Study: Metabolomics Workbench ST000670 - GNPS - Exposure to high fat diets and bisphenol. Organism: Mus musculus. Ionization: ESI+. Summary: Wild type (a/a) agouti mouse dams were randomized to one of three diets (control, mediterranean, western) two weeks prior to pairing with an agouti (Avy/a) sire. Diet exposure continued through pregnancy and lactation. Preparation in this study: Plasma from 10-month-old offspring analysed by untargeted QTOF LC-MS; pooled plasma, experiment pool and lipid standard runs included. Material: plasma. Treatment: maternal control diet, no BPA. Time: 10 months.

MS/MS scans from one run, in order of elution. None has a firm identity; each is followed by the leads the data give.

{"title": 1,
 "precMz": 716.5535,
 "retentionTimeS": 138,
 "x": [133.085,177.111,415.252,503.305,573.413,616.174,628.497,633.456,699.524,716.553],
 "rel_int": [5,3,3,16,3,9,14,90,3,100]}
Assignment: Best ion formula, uncertain: C36H78NO12+. A better scan would help confirm this.

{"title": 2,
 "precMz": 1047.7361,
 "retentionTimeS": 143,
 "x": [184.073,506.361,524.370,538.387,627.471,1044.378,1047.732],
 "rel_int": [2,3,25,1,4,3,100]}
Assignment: Composition C52H109N2O14P2+; not identified further.

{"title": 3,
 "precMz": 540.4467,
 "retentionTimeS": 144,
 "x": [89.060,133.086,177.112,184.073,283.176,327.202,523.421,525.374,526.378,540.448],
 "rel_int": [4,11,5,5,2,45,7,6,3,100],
 "assignment": ["","","","C9H12O4+•","","C14H31O8+","C28H59O8+ loss of NH3","","","C28H62NO8+ (precursor)"]}
Assignment: Likely formula C28H58O8 ([M+NH4]+, ion C28H62NO8+). (p = 0.85).
Ranked candidates for C28H58O8 [M+NH4]+: CCCCCCCCCCCCCCOCCOCCOCCOCCOCCOCCOCCO, p=26%; CCCCCCCCCCCCC(C)OCCOCCOCCOCCOCCOCCOCCO (in silico), p=6%; other, p=68%

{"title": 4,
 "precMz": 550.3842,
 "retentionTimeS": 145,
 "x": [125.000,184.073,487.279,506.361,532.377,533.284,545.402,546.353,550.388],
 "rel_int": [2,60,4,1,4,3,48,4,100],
 "assignment": ["","C5H15NO4P+","","","C28H55NO6P+ loss of H2O","","","","C28H57NO7P+ (precursor)"]}
Assignment: Probably LPC 20:1, C28H56NO7P, as [M+H]+. (p = 0.80)

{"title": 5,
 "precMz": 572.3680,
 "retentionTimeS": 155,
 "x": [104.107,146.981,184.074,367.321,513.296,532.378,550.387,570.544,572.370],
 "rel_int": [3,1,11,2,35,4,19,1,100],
 "assignment": ["C5H14NO+","","","C23H43O3+","C25H47NaO7P+ loss of C3H9N","C28H55NO6P+ loss of HNaO","","","C28H56NNaO7P+ (precursor)"]}
Assignment: Likely formula C28H56NO7P ([M+Na]+, ion C28H56NNaO7P+). Class: Glycerophospholipids. (p = 0.97)

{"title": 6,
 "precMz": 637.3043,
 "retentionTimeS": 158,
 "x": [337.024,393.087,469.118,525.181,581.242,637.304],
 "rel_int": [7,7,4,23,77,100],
 "assignment": ["","C15H23O8P2+","C21H27O8P2+","C25H35O8P2+","C29H43O8P2+ loss of C4H8","C33H51O8P2+ (precursor)"]}
Assignment: Best ion formula, uncertain: C33H51O8P2+. This ion alone may not settle the call. (p = 0.74)

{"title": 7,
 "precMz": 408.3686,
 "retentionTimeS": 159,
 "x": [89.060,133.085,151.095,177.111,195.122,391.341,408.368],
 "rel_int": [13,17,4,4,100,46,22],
 "assignment": ["","","","","C8H19O5+","C22H47O5+ loss of NH3","C22H50NO5+ (precursor)"]}
Assignment: Tentatively 2-[2-[2-(2-tetradecoxyethoxy)ethoxy]ethoxy]ethanol, CCCCCCCCCCCCCCOCCOCCOCCOCCO or a related isomer (C22H46O5, [M+NH4]+). Class: Organooxygen compounds. (p = 0.51).
Ranked candidates for C22H46O5 [M+NH4]+: 2-[2-[2-(2-tetradecoxyethoxy)ethoxy]ethoxy]ethanol, CCCCCCCCCCCCCCOCCOCCOCCOCCO, p=51%; other, p=49%

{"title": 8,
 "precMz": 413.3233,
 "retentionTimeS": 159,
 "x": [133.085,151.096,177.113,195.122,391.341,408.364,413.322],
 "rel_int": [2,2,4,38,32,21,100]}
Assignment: Best ion formula, uncertain: C22H46NaO5+. This ion alone may not settle the call.

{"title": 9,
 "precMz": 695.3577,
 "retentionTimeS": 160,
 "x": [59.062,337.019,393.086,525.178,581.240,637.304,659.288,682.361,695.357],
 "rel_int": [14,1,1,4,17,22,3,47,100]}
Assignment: Best ion formula, uncertain: C35H57N2O8P2+. This ion alone may not settle the call.

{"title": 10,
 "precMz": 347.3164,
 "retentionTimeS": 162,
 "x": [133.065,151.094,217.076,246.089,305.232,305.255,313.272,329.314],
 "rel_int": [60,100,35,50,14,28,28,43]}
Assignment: Best ion formula, uncertain: C20H43O4+.

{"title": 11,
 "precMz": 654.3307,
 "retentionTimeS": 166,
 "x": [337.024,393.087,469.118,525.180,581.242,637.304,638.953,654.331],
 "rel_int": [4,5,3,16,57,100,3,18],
 "assignment": ["","C15H23O8P2+","","C25H35O8P2+","C29H43O8P2+ loss of C4H11N","C33H51O8P2+ loss of NH3","","C33H54NO8P2+ (precursor)"]}
Assignment: Tentatively CC(C)(C)c1ccc(OP2(=O)OCC3(CO2)COP(=O)(Oc2ccc(C(C)(C)C)cc2C(C)(C)C)OC3)c(C(C)(C)C)c1 (C33H50O8P2, [M+NH4]+). (p = 0.63).
Ranked candidates for C33H50O8P2 [M+NH4]+: CC(C)(C)c1ccc(OP2(=O)OCC3(CO2)COP(=O)(Oc2ccc(C(C)(C)C)cc2C(C)(C)C)OC3)c(C(C)(C)C)c1, p=63%; other, p=37%

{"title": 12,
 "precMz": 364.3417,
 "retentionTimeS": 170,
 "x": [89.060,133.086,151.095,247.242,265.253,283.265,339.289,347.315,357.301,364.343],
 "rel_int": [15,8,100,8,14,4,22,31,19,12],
 "assignment": ["","","C6H15O4+","C18H31+","C18H33O+ loss of C2H13NO3","C18H35O2+ loss of C2H11NO2","","C20H43O4+ loss of NH3","","C20H46NO4+ (precursor)"]}
Assignment: Likely formula C20H42O4 ([M+NH4]+, ion C20H46NO4+). (p = 0.84).
Ranked candidates for C20H42O4 [M+NH4]+: 2-[2-(2-tetradecoxyethoxy)ethoxy]ethanol, CCCCCCCCCCCCCCOCCOCCOCCO, p=50%; other, p=50%

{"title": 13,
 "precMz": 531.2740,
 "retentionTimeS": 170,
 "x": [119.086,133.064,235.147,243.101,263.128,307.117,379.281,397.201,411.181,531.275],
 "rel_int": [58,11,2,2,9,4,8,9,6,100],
 "assignment": ["C9H11+","C9H9O+","","","C15H19O4+","C16H19O6+","","C24H29O5+","C24H27O6+","C33H39O6+ (precursor)"]}
Assignment: Best ion formula, uncertain: C33H39O6+. This ion alone may not settle the call. (p = 0.74)

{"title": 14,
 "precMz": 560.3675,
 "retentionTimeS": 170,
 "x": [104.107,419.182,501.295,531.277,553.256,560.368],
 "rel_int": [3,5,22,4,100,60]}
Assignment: Best ion formula, uncertain: C27H56NNaO7P+. Much of the strong signal is not assigned to this ion.

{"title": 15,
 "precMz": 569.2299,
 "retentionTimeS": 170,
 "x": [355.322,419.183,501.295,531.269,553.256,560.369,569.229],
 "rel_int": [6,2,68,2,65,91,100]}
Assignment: Best ion formula, uncertain: C33H38KO6+. This ion alone may not settle the call. Much of the strong signal is not assigned to this ion.
